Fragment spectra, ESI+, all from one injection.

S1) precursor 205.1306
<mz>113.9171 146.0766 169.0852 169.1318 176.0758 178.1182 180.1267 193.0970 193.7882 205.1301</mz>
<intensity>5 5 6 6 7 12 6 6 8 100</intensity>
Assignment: Composition C10H18N2NaO+; not identified further. Another ion of the same compound would help confirm this. RT = 200 s

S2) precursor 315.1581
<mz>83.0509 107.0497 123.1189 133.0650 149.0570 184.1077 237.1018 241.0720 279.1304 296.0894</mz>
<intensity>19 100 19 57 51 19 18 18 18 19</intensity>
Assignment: Ion C19H23O4+, likely [M+H]+ of C19H22O4; structure open. Much of the strong signal is not assigned to this ion. RT = 200 s

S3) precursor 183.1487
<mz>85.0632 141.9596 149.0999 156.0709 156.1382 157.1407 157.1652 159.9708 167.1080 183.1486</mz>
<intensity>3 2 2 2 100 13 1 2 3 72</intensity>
<annotation>"" "" "" "" "C9H18NO+ loss of HCN" "" "" "" "" "precursor"</annotation>
Assignment: Ion C10H19N2O+, likely [M+H]+ of C10H18N2O; structure open. This scan alone may not settle the call. (p = 0.92). RT = 201 s

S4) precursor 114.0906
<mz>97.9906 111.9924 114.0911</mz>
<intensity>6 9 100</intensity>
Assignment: Ion formula probably C6H12NO+. This scan alone may not settle the call. RT = 202 s

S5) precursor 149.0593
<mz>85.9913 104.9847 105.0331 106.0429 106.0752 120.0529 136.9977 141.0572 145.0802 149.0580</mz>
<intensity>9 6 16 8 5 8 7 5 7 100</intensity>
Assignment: Ion C9H9O2+, likely [M+H]+ of C9H8O2; structure open. RT = 203 s

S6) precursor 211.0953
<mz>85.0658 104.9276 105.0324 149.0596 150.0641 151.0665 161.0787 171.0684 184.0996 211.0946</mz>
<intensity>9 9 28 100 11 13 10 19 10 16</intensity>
<annotation>"" "" "C7H5O+" "C9H9O2+ loss of C2H6O2" "" "" "" "" "" "precursor"</annotation>
Assignment: Ion C11H15O4+, likely [M+H]+ of C11H14O4; structure open. (p = 0.81). RT = 207 s.
Ranked candidates for C11H14O4 [M+H]+: 0.45 2-(2-Hydroxyethoxy)ethyl benzoate, O=C(OCCOCCO)c1ccccc1; 0.55 not listed

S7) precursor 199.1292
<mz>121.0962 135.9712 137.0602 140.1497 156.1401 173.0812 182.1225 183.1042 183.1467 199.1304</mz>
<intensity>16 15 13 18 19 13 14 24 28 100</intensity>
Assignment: By mass alone: 121.0962 C4H13N2O2+. RT = 207 s

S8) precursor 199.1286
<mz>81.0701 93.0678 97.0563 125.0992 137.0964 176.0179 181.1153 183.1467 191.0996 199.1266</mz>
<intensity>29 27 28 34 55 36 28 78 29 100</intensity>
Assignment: By mass alone: 81.0701 C6H9+. RT = 212 s

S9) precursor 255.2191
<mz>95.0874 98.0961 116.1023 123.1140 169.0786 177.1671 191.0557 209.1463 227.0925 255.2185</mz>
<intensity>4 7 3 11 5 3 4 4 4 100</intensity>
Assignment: By mass alone: 98.0961 C6H12N+. RT = 214 s

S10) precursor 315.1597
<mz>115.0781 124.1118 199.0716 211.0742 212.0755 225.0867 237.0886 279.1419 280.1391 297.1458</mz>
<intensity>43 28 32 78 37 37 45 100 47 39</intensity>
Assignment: Composition C19H23O4+; not identified further. This scan alone may not settle the call. Much of the strong signal is not assigned to this ion. RT = 214 s

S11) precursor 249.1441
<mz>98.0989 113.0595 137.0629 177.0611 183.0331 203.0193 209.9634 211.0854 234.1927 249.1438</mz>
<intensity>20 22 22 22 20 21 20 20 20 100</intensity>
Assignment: Ion formula probably C13H22NaO3+. This scan alone may not settle the call. Much of the strong signal is not assigned to this ion. RT = 218 s

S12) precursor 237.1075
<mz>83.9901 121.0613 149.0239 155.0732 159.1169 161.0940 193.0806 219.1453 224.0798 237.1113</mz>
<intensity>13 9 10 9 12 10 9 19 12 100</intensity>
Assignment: By mass alone: 159.1169 C12H15+. RT = 219 s

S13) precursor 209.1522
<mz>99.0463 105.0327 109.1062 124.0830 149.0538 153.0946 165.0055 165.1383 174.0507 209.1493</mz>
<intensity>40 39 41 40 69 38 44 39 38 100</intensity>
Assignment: By mass alone: 165.1383 C10H17N2+. RT = 220 s

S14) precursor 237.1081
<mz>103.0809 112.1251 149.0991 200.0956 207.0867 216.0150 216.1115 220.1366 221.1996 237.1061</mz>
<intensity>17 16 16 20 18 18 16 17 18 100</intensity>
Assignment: No annotation. RT = 221 s

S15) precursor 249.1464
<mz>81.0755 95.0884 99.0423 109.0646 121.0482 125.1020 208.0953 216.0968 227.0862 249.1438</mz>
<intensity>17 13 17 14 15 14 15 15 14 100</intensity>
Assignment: Ion formula probably C13H22NaO3+. This scan alone may not settle the call. Much of the strong signal is not assigned to this ion. RT = 221 s

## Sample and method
Organism or sample type: Homo sapiens
Instrument: maXis
Study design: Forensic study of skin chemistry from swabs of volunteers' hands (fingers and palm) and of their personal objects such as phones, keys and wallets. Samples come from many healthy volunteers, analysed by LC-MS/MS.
Clinical group: healthy
Extract: ethanol-water (1:1)
Method: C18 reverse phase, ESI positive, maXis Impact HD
Material: skin swab, thumb
Study: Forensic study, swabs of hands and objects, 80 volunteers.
